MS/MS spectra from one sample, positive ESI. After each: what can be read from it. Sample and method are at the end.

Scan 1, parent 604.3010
up to 15% at m/z 116.073; 234.133; 245.120; 262.131; 327.176; 342.177; 361.195; 461.237 [C23H33N4O6+ (C6H9NO3 lost)]; 490.233; 604.294 [C29H42N5O9+ (precursor)].
15 to 50% at m/z 136.076 [C8H10NO+]; 169.134 [C9H17N2O+]; 229.119 [C10H17N2O4+]; 233.130 [C13H17N2O2+]; 244.127; 360.194; 441.236; 489.232 [C24H33N4O7+ (C5H9NO2 lost)].
over 50% at m/z 197.127 [C10H17N2O2+]; 227.103 [C10H15N2O4+]; 261.122; 326.171.
Interpretation: Tentatively beta-casochemotide-1, CC(C)C(NC(=O)C1CCCN1C(=O)C(N)Cc1ccc(O)cc1)C(=O)NC(CCC(=O)O)C(=O)N1CCCC1C(=O)O or a related isomer (C29H41N5O9, [M+H]+). Likely class: Polypeptides. This scan alone may not settle the call. Estimated probability 0.51. RT = 136 s.
Ranked candidates for C29H41N5O9 [M+H]+: beta-casochemotide-1, CC(C)C(NC(=O)C1CCCN1C(=O)C(N)Cc1ccc(O)cc1)C(=O)NC(CCC(=O)O)C(=O)N1CCCC1C(=O)O: 0.37; something else: 0.63

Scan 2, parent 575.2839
up to 15% at m/z 70.066 [C4H8N+]; 86.102; 98.058; 101.073; 201.139 [C13H17N2+]; 216.099; 223.155; 227.116; 246.127 [C18H16N+]; 247.127; 332.166; 470.226.
15 to 50% at m/z 120.083 [C8H10N+]; 195.115; 226.120; 234.106 [C8H16N3O5+]; 323.168; 429.215.
over 50% at m/z 217.133 [C13H17N2O+]; 245.128 [C14H17N2O2+]; 331.162; 428.211.
Interpretation: Tentatively NC(=O)CCC(NC(=O)C1CCCN1C(=O)C1CCCN1C(=O)C(N)Cc1ccccc1)C(=O)NC(CO)C(=O)O or a related isomer (C27H38N6O8, [M+H]+). This scan alone may not settle the call. Estimated probability 0.54. RT = 136 s.
Ranked candidates for C27H38N6O8 [M+H]+: NC(=O)CCC(NC(=O)C1CCCN1C(=O)C1CCCN1C(=O)C(N)Cc1ccccc1)C(=O)NC(CO)C(=O)O: 0.54; something else: 0.46

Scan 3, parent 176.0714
up to 15% at m/z 103.043; 107.074; 113.975; 116.053; 122.055; 131.067; 136.039 [C7H6NO2+ (C3H4 lost)]; 144.043 [C9H6NO+ (CH4O lost)]; 158.056; 160.065; 165.133.
15 to 50% at m/z 130.066 [C9H8N+ (CH2O2 lost)].
over 50% at m/z 159.068.
Interpretation: Ion formula probably C10H10NO2+. Likely class: Quinolines and derivatives. Estimated probability 0.58. RT = 136 s.
Ranked candidates for C10H9NO2 [M+H]+: 6-Methoxyquinoline N-oxide, COc1ccc2c(ccc[n+]2[O-])c1: 0.17; something else: 0.83

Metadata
Organism or sample type: Pseudomonas aeruginosa
MS platform: microTOF LC
This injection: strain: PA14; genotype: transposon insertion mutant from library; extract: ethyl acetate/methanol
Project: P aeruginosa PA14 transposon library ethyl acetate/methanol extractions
